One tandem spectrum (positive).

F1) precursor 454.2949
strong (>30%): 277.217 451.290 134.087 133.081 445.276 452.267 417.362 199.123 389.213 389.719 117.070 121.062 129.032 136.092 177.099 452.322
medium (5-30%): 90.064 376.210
Tentative composition C28H40NO4+. Much of the strong signal is not assigned to this ion. Retention time: 10.7 min.

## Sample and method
MS platform: maXis 4G
Run details: run type: blank
Project: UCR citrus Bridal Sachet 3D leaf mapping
Tags: citrus, orange, HLB, greening, leaf
